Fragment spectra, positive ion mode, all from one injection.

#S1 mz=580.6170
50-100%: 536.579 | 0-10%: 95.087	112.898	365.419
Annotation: Reads as inorganic or metal-containing ion. Estimated probability 0.65. Eluted at 14.4 min. Energy setting: 25.

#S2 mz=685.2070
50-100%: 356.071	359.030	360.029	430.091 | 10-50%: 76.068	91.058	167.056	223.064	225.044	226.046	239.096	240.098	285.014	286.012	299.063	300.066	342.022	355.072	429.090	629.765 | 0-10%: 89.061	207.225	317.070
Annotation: Reads as siloxane background ion. Estimated probability 0.95. Eluted at 14.3 min. Energy setting: 25.

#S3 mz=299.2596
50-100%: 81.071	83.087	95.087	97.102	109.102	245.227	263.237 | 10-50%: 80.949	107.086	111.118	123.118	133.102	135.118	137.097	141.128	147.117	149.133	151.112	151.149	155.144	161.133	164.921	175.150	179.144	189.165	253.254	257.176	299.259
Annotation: Ion C18H35O3+, likely [M+H]+ of C18H34O3; structure open. Estimated probability 0.79. Eluted at 14.4 min. Energy setting: 25.
Peak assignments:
  299.259 = C18H35O3+ precursor
  253.254 = C17H33O+
  161.133 = C12H17+
  155.144 = C10H19O+
  151.149 = C11H19+
  151.112 = C10H15O+
  147.117 = C11H15+
  141.128 = C9H17O+
  137.097 = C9H13O+
  135.118 = C10H15+
  133.102 = C10H13+
  123.118 = C9H15+
  111.118 = C8H15+
  109.102 = C8H13+
  107.086 = C8H11+
  97.102 = C7H13+
  95.087 = C7H11+
  83.087 = C6H11+
  81.071 = C6H9+
Structure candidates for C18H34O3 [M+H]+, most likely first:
  FA 18:1+1O, CCCCCCCCC1OC1CCCCCCCC(=O)O: 11%
  10-Oxooctadecanoic acid, CCCCCCCCC(=O)CCCCCCCCC(=O)O: 5%
  12-Oxooctadecanoic acid, CCCCCCC(=O)CCCCCCCCCCC(=O)O: 4%
  not listed: 80%

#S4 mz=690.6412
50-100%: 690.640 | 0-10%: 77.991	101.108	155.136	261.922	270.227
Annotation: The ion is C42H85NNaO4+. This ion alone may not settle the call. Eluted at 14.3 min. Energy setting: 25.

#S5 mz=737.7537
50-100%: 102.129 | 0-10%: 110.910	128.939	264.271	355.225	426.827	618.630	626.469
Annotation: Candidate ion formulas, none certain: C47H97N2O3+ (57% of fragment height). Top candidate: [M+H]+ of C47H96N2O3. Under C47H97N2O3+: peaks explained: 264.271 C18H34N+, 102.129 C6H16N+. Eluted at 14.4 min. Energy setting: 25.

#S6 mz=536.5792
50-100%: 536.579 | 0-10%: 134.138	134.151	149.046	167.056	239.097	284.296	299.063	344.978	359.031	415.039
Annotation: Reads as siloxane background ion. Estimated probability 0.95. Eluted at 14.4 min. Energy setting: 25.

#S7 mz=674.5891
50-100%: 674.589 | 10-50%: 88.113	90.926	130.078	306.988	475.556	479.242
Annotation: Ion formula probably C41H81KNO3+. This ion alone may not settle the call. Eluted at 14.4 min. Energy setting: 25.

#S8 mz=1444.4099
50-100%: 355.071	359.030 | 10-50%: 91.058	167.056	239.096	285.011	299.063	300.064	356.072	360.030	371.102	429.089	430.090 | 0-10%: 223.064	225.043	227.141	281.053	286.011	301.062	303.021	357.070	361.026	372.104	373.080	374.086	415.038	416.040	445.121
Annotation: Reads as siloxane background ion. Estimated probability 0.95. Eluted at 14.3 min. Energy setting: 25.

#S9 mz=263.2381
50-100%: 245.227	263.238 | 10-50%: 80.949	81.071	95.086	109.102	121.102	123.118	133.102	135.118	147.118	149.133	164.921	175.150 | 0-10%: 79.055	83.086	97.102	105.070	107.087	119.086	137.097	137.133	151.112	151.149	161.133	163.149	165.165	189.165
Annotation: The ion is C18H31O+. Class: Fatty Acyls. Estimated probability 1.00. Eluted at 14.3 min. Energy setting: 25.
Peak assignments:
  263.238 = C18H31O+ precursor
  189.165 = C14H21+
  175.150 = C13H19+
  165.165 = C12H21+
  163.149 = C12H19+
  161.133 = C12H17+
  151.149 = C11H19+
  149.133 = C11H17+
  147.118 = C11H15+
  137.133 = C10H17+
  137.097 = C9H13O+
  135.118 = C10H15+
  133.102 = C10H13+
  123.118 = C9H15+
  121.102 = C9H13+
  119.086 = C9H11+
  109.102 = C8H13+
  107.087 = C8H11+
  105.070 = C8H9+
  97.102 = C7H13+
  95.086 = C7H11+
  83.086 = C6H11+
  81.071 = C6H9+
  79.055 = C6H7+

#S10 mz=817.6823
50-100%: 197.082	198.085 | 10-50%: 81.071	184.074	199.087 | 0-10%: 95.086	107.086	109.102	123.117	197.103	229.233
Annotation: Small ions: 123.117 C9H15+, 109.102 C8H13+, 107.086 C8H11+, 95.086 C7H11+, 81.071 C6H9+. The spectrum may be mixed. Eluted at 14.3 min. Energy setting: 25.

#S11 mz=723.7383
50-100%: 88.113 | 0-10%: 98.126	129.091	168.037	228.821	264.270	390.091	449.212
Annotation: Candidate ion formulas, none certain: C46H95N2O3+ (53% of fragment height). Small ions: 88.113 C5H14N+. Eluted at 14.4 min. Energy setting: 25.

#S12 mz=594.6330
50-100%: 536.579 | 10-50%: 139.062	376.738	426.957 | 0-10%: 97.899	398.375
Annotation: Reads as inorganic or metal-containing ion. Estimated probability 0.65. Eluted at 14.4 min. Energy setting: 25.

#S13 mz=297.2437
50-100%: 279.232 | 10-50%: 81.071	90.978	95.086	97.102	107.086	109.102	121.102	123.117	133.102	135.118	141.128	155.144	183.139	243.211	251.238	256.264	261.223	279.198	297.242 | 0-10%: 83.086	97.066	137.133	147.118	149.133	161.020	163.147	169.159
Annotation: The ion is C18H33O3+. Estimated probability 1.00. Eluted at 14.3 min. Energy setting: 25.
Peak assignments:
  297.242 = C18H33O3+ precursor
  261.223 = C18H29O+
  183.139 = C11H19O2+
  169.159 = C11H21O+
  155.144 = C10H19O+
  149.133 = C11H17+
  147.118 = C11H15+
  141.128 = C9H17O+
  137.133 = C10H17+
  135.118 = C10H15+
  133.102 = C10H13+
  123.117 = C9H15+
  121.102 = C9H13+
  109.102 = C8H13+
  107.086 = C8H11+
  97.102 = C7H13+
  97.066 = C6H9O+
  95.086 = C7H11+
  83.086 = C6H11+
  81.071 = C6H9+

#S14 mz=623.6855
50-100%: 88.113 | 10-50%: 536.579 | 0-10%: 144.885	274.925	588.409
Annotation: Candidate ion formulas, none certain: C41H87N2O+ (81% of fragment height). Small ions: 88.113 C5H14N+. Eluted at 14.4 min. Energy setting: 25.

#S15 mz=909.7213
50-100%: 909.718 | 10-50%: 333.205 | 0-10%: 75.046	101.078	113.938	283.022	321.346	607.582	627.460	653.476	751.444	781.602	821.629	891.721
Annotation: Ion formula probably C55H98NaO8+. This ion alone may not settle the call. Eluted at 14.4 min. Energy setting: 25.

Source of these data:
Organism: Mus musculus
Mass spectrometer: Thermo Q Exactive Plus Orbitrap
Run details: treatment: high-fat diet; material: liver; method: positive mode, reversed phase C18; time: 16 weeks; genotype: wild type; chromatography: Reversed phase; ACQUITY UPLC CSH C18 (100 x 2.1mm,1.7um)
Dataset: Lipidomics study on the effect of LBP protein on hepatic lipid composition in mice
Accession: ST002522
